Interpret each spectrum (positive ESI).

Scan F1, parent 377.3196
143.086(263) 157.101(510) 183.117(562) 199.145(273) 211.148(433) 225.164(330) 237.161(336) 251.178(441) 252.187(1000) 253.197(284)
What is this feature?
Best ion formula, uncertain: C28H41+. Retention 9.0 min.
Assigned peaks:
m/z 252.187 C19H24+•
m/z 251.178 C19H23+
m/z 225.164 C17H21+
m/z 211.148 C16H19+
m/z 183.117 C14H15+
m/z 157.101 C12H13+
m/z 143.086 C11H11+
Ranked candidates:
CC(C)C(C)C=CC(C)C1CC=C2C3=C(CCC21C)C1(C)CCC(O)CC1=CC3 as [M+H-H2O]+: 8%
CC(C)C(C)C=CC(C)C1CCC2C3=CC=C4C=CCCC4(C)C3=CCC21C as [M+H]+: 7%
none of these: 85%

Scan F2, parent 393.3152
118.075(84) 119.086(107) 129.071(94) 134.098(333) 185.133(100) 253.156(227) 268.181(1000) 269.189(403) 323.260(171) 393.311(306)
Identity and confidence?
Best ion formula, uncertain: C28H41O+. Retention 9.0 min.
Assigned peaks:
m/z 393.311 C28H41O+ precursor
m/z 269.189 C19H25O+
m/z 268.181 C19H24O+•
m/z 185.133 C14H17+
m/z 119.086 C9H11+

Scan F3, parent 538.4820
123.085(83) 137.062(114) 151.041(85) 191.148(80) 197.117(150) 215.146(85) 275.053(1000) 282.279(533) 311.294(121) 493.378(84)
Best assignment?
Best ion formula, uncertain: C33H64NO4+. Much of the strong signal is not assigned to this ion. Retention 9.0 min.

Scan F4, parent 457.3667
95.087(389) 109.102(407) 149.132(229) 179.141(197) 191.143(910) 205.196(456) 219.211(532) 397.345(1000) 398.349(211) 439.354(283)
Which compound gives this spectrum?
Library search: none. No formula scored well. Losses from the precursor: C2H4O2 to 397.345. Fragments with one fitting formula: 149.132 C11H17+. Retention 9.1 min.

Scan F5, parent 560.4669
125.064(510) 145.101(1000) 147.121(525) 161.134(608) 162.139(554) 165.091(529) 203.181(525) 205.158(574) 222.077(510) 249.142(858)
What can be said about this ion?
Best ion formula, uncertain: C35H62NO4+. Retention 9.1 min.

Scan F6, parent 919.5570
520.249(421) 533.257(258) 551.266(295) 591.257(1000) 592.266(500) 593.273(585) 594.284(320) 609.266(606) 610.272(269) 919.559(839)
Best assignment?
Best ion formula, uncertain: C55H75N4O8+. Retention 9.1 min.
Assigned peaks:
m/z 919.559 C55H75N4O8+ precursor
m/z 533.257 C33H33N4O3+
m/z 520.249 C34H34NO4+

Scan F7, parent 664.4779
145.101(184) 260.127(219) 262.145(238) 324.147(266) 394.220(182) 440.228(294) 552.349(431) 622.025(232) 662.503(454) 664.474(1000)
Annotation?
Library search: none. No formula scored well. Fragments with one fitting formula: 145.101 C11H13+. Retention 9.1 min.

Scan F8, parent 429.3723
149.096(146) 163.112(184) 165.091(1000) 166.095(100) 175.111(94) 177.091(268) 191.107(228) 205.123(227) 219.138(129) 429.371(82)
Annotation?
C29H49O2+; most likely C29H48O2 as [M+H]+. No structure assigned. Class: Prenol lipids. Retention 9.1 min.
Assigned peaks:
m/z 429.371 C29H49O2+ precursor
m/z 219.138 C14H19O2+
m/z 205.123 C13H17O2+
m/z 191.107 C12H15O2+
m/z 177.091 C11H13O2+
m/z 175.111 C12H15O+
m/z 165.091 C10H13O2+
m/z 163.112 C11H15O+
m/z 149.096 C10H13O+
Ranked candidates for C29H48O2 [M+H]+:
C=C(C)CCCC(C)CCCC(C)CCCC1(C)CCc2c(C)c(O)c(C)c(C)c2O1: 30%
C=C(C)C(CCC(C)CCCC(C)C)CCC1(C)CCc2c(C)c(O)c(C)c(C)c2O1: 3%
none of these: 67%

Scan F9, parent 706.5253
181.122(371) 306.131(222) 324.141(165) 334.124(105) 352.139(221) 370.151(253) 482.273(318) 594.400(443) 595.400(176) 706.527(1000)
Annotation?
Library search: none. No formula scored well. Retention 9.1 min.

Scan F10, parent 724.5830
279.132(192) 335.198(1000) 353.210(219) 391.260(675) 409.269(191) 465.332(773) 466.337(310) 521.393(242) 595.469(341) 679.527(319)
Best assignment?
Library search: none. Ranked ion formulas (unconfirmed): C39H83NO8P+ (score 0.23, explains 86%). Losses from the precursor: C2H7N to 679.527. Retention 9.2 min.

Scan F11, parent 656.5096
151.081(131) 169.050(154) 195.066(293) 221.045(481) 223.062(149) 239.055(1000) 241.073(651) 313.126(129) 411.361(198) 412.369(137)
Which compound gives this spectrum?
Best ion formula, uncertain: C37H70NO8+. Retention 9.2 min.
Assigned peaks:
m/z 239.055 C11H11O6+
m/z 221.045 C11H9O5+
m/z 169.050 C8H9O4+

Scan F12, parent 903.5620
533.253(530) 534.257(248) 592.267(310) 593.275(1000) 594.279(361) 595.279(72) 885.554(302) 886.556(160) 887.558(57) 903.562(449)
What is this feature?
Best ion formula, uncertain: C55H75N4O7+. Retention 9.2 min.
Assigned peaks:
m/z 903.562 C55H75N4O7+ precursor
m/z 886.556 C55H74N4O6+•
m/z 885.554 C55H73N4O6+ (loss of H2O)
m/z 593.275 C35H37N4O5+
m/z 592.267 C37H38NO6+

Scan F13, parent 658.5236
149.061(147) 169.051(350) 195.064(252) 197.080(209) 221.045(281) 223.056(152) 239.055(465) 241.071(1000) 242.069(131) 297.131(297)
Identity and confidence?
Best ion formula, uncertain: C37H72NO8+. Retention 9.2 min.
Assigned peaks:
m/z 241.071 C11H13O6+
m/z 239.055 C11H11O6+
m/z 221.045 C11H9O5+
m/z 197.080 C10H13O4+
m/z 195.064 C10H11O4+
m/z 169.051 C11H7NO+•

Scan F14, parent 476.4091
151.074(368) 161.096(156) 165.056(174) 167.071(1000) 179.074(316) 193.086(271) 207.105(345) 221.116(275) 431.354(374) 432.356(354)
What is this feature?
Best ion formula, uncertain: C30H54NO3+. Retention 9.2 min.

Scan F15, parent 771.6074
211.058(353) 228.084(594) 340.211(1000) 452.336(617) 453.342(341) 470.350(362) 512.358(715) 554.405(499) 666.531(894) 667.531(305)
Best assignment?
C43H83N2O9+; most likely C43H79NO9 as [M+NH4]+. No structure assigned. Retention 9.3 min.
Assigned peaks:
m/z 666.531 C39H72NO7+
m/z 554.405 C31H56NO7+
m/z 512.358 C28H50NO7+
m/z 470.350 C26H48NO6+
m/z 453.342 C23H49O8+
m/z 452.336 C26H46NO5+
m/z 340.211 C18H30NO5+

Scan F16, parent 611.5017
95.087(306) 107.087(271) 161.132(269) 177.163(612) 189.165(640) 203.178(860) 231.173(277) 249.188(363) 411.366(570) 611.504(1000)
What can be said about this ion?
Best ion formula, uncertain: C40H67O4+. A better scan would help confirm this. Retention 9.3 min.

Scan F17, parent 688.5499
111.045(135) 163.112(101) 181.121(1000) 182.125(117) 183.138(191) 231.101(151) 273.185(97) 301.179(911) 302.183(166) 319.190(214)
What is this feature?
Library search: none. No formula scored well. Fragments with one fitting formula: 163.112 C11H15O+, 111.045 C6H7O2+. Retention 9.3 min.

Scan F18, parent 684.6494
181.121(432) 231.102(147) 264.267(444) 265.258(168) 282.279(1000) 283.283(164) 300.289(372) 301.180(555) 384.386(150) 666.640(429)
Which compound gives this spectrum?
C42H86NO5+; most likely C42H85NO5 as [M+H]+. No structure assigned. Retention 9.3 min.

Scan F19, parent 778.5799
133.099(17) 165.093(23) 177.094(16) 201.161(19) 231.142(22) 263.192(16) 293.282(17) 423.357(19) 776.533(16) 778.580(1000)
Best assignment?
Best ion formula, uncertain: C43H81NNaO9+. A better scan would help confirm this. Retention 9.3 min.

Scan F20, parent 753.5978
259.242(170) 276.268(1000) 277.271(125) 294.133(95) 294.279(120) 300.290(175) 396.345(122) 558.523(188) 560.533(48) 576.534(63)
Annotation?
Likely the lipid HexCer 37:4;O2 (C43H77NO8, [M+NH4]+). Retention 9.3 min.
Assigned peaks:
m/z 576.534 C37H70NO3+
m/z 558.523 C37H68NO2+
m/z 396.345 C24H46NO3+
m/z 300.290 C18H38NO2+
m/z 294.279 C19H36NO+
m/z 294.133 C15H20NO5+
m/z 276.268 C19H34N+
m/z 259.242 C19H31+

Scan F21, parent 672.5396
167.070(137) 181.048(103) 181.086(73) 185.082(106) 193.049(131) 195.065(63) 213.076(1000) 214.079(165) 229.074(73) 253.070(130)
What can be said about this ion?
Best ion formula, uncertain: C38H74NO8+. Retention 9.3 min.
Assigned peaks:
m/z 253.070 C12H13O6+
m/z 213.076 C10H13O5+
m/z 195.065 C10H11O4+
m/z 193.049 C10H9O4+
m/z 181.086 C10H13O3+
m/z 167.070 C9H11O3+

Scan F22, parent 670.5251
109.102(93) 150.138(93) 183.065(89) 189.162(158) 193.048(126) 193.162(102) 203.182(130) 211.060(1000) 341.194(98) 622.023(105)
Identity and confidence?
C38H72NO8+; most likely C38H68O8 as [M+NH4]+. No structure assigned. A better scan would help confirm this. Retention 9.4 min.
Assigned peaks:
m/z 341.194 C18H29O6+
m/z 211.060 C10H11O5+
m/z 183.065 C9H11O4+
m/z 109.102 C8H13+
Ranked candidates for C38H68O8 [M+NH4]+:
CCCCCCCCCCCCC(O)C1CCC(C(O)CCCC2OC(C)(C)OC2CCCCCC(O)CC2=CC(C)OC2=O)O1: 15%
CCCCCCCCCCCCC(O)C1CCC(C(O)CCC2CC(CCCCCC(O)CC3=CC(C)OC3=O)OC(C)(C)O2)O1: 9%
CCCCCCCCCCCCC1OC(C)(C)OC1CCC(O)C1CCC(CC(O)CCCCCC(O)CC2=CC(C)OC2=O)O1: 7%
CCCCCCCCCCCCC(O)C1CCC(C(O)CCC(O)C2CCC(CCCCCCC(O)CC3=CC(C)OC3=O)O2)O1: 4%
none of these: 65%

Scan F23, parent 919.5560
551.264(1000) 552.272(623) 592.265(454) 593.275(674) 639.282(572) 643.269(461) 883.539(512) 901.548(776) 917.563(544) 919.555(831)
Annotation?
C55H75N4O8+; most likely C55H74N4O8 as [M+H]+. No structure assigned. A better scan would help confirm this. Retention 9.5 min.
Assigned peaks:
m/z 919.555 C55H75N4O8+ precursor
m/z 901.548 C55H73N4O7+ (loss of H2O)
m/z 883.539 C55H71N4O6+ (loss of 2 H2O)
m/z 639.282 C36H39N4O7+
m/z 593.275 C35H37N4O5+
m/z 592.265 C32H38N3O8+

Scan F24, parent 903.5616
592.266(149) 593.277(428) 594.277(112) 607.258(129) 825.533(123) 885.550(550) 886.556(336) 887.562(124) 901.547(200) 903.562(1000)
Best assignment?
C55H75N4O7+; most likely C55H74N4O7 as [M+H]+. No structure assigned. Class: Tetrapyrroles and derivatives. Retention 9.6 min.
Assigned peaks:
m/z 903.562 C55H75N4O7+ precursor
m/z 886.556 C55H74N4O6+•
m/z 885.550 C55H73N4O6+ (loss of H2O)
m/z 825.533 C53H69N4O4+ (loss of C2H6O3)
m/z 607.258 C37H37NO7+•
m/z 593.277 C35H37N4O5+
m/z 592.266 C37H38NO6+

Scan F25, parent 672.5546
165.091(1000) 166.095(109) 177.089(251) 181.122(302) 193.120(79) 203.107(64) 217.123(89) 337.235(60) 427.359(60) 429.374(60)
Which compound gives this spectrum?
Best ion formula, uncertain: C42H74NO5+. A better scan would help confirm this. Retention 9.6 min.
Assigned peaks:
m/z 429.374 C29H49O2+
m/z 427.359 C29H47O2+
m/z 337.235 C20H33O4+
m/z 217.123 C14H17O2+
m/z 203.107 C13H15O2+
m/z 181.122 C11H17O2+
m/z 165.091 C10H13O2+

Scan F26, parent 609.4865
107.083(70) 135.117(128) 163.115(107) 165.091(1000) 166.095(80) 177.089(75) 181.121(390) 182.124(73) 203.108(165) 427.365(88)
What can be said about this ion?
Best ion formula, uncertain: C40H65O4+. A better scan would help confirm this. Retention 9.6 min.
Assigned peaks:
m/z 181.121 C11H17O2+
m/z 165.091 C10H13O2+
m/z 135.117 C10H15+

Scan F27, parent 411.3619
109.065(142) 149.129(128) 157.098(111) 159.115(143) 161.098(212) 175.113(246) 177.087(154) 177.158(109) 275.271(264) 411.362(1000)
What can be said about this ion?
Best ion formula, uncertain: C29H47O+. Retention 9.6 min.

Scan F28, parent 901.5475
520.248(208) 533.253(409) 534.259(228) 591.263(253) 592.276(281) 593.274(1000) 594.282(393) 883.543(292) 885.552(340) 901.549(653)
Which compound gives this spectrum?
Best ion formula, uncertain: C55H73N4O7+. A better scan would help confirm this. Retention 9.7 min.
Assigned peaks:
m/z 901.549 C55H73N4O7+ precursor
m/z 594.282 C37H40NO6+
m/z 593.274 C35H37N4O5+
m/z 591.263 C37H37NO6+•
m/z 534.259 C30H36N3O6+
m/z 520.248 C34H34NO4+

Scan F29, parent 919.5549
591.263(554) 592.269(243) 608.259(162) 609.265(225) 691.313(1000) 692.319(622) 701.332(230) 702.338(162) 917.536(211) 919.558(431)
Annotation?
Best ion formula, uncertain: C55H75N4O8+. A better scan would help confirm this. Retention 9.8 min.
Assigned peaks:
m/z 919.558 C55H75N4O8+ precursor
m/z 702.338 C42H46N4O6+•
m/z 701.332 C44H47NO7+•
m/z 692.319 C42H46NO8+
m/z 691.313 C40H43N4O7+
m/z 608.259 C35H36N4O6+•
m/z 591.263 C35H35N4O5+

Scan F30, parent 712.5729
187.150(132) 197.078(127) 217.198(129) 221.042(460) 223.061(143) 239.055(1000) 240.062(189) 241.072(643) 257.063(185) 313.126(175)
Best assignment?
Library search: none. No formula scored well. Retention 9.9 min.

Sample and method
Organism or sample type: Atta texana
Instrument: maXis
Run details: method: C18 reversed phase LC, maXis Q-TOF, ESI positive; material: fungus garden; setting: fungus garden layer D; extract: dichloromethane-methanol (2:1)
Title: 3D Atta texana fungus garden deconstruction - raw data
